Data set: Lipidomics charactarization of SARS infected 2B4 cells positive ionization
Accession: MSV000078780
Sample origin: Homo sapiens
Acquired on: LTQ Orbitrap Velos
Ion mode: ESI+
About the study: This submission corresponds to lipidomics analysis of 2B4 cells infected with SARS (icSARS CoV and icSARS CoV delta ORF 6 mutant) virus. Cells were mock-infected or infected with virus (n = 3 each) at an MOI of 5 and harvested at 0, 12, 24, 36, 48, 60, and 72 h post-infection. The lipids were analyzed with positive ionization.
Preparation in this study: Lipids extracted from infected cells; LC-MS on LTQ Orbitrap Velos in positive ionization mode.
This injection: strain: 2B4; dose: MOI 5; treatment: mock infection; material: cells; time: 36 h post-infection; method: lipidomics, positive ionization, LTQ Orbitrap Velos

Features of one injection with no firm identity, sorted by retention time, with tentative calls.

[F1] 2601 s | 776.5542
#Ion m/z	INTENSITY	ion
198.0507	20
387.3123	397	C25H41NO2+•
390.2890	999
391.3108	23
635.5931	75
758.5910	135
Identity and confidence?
The ion is C45H79NO7P+. This scan alone may not settle the call. Estimated probability 0.98.

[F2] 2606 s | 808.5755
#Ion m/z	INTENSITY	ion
146.9810	192	C2H5NaO4P+
184.0724	999
185.0760	21
603.5318	81	C39H71O4+
625.5137	169
749.5038	22
Best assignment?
Tentative composition C44H84NNaO8P+. This scan alone may not settle the call. Estimated probability 0.56.

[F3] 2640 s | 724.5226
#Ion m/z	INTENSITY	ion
361.2543	305
364.2576	999	C22H36O4+•
706.5601	153
Annotation?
The ion is C41H75NO7P+. This scan alone may not settle the call. Estimated probability 0.98.

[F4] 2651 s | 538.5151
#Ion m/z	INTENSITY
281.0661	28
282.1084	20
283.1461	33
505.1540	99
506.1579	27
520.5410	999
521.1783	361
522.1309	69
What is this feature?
Tentative composition C34H68NO3+. This scan alone may not settle the call. Some main peaks are unassigned, so the spectrum may be mixed.

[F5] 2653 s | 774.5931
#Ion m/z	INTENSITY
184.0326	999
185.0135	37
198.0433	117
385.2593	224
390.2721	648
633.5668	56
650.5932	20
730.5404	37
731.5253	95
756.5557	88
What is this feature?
Tentative composition C43H85NO8P+. This scan alone may not settle the call.

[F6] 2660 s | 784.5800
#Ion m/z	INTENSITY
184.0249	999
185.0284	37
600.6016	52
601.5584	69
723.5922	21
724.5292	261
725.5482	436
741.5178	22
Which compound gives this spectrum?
Tentative composition C44H83NO8P+. This scan alone may not settle the call.

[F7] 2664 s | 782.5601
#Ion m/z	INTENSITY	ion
184.0099	263
599.5374	179	C40H71O3+ (loss of C2H11NNaO5P)
723.5114	999
Identity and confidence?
Tentatively the lipid PC 34:1 (C42H82NO8P, [M+Na]+). This scan alone may not settle the call. Estimated probability 0.51.

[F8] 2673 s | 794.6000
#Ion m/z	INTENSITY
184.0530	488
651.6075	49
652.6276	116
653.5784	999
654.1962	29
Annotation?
Tentative composition C46H85NO7P+. This scan alone may not settle the call.

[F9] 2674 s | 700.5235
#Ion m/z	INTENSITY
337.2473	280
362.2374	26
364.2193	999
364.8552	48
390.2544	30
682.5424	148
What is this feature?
Tentative composition C39H75NO7P+. This scan alone may not settle the call.

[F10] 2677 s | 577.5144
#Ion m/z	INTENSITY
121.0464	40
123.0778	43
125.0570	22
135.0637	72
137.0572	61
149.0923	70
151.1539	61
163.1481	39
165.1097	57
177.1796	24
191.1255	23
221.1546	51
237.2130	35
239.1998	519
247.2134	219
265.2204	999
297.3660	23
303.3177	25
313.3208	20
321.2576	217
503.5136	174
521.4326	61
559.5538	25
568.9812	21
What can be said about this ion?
The ion is C37H69O4+. This scan alone may not settle the call.

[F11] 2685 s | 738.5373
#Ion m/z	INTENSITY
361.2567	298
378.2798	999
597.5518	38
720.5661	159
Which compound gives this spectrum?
Tentative composition C42H77NO7P+. This scan alone may not settle the call.

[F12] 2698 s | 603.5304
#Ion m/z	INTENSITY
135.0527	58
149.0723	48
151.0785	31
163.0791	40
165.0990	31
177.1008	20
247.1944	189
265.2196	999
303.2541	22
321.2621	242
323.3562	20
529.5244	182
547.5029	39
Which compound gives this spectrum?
The ion is C39H71O4+. This scan alone may not settle the call. Some main peaks are unassigned, so the spectrum may be mixed.

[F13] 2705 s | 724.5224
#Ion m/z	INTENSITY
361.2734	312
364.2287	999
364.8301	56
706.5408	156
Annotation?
Tentative composition C41H75NO7P+. Class: Glycerophospholipids. Estimated probability 0.78.

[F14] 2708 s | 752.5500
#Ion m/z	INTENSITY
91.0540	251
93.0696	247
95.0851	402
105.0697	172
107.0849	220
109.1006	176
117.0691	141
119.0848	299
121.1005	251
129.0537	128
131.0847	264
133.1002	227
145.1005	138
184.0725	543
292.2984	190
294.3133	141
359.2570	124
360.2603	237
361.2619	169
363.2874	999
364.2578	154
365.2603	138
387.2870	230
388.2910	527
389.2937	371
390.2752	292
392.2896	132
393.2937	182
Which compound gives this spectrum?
By mass alone: 145.1005 C11H13+, 133.1002 C10H13+, 131.0847 C10H11+, 129.0537 C6H9O3+, 121.1005 C9H13+, 119.0848 C9H11+, 117.0691 C9H9+, 109.1006 C8H13+, 107.0849 C8H11+, 105.0697 C8H9+, 95.0851 C7H11+, 93.0696 C7H9+, 91.0540 C7H7+. Commonly read as 91.0540 (benzyl or tropylium), though other structures fit.

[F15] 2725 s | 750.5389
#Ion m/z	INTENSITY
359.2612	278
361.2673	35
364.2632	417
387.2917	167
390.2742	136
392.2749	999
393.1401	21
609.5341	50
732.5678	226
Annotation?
C43H77NO7P+; most likely C43H76NO7P as [M+H]+. No structure assigned.

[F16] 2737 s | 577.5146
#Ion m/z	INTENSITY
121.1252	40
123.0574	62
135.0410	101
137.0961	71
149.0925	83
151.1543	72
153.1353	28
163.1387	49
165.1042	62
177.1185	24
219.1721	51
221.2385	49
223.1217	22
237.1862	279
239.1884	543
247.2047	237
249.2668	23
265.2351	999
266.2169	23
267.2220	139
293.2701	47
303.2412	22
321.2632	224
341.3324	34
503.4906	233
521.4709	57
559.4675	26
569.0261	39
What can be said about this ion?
Tentative composition C37H69O4+. This scan alone may not settle the call.

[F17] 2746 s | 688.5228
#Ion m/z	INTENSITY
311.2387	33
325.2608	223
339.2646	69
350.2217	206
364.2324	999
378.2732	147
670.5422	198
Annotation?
The ion is C38H75NO7P+. This scan alone may not settle the call.

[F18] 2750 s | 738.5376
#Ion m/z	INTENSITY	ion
361.2534	304
378.2623	999	C22H36NO4+
597.5177	31
720.5555	148
What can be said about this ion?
Tentative composition C42H77NO7P+. This scan alone may not settle the call. Estimated probability 0.86.

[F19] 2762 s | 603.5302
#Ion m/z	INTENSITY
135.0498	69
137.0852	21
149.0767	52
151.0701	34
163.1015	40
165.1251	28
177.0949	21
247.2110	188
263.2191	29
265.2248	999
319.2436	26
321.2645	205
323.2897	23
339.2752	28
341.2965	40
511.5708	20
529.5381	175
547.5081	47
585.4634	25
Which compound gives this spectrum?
The ion is C39H71O4+. This scan alone may not settle the call.
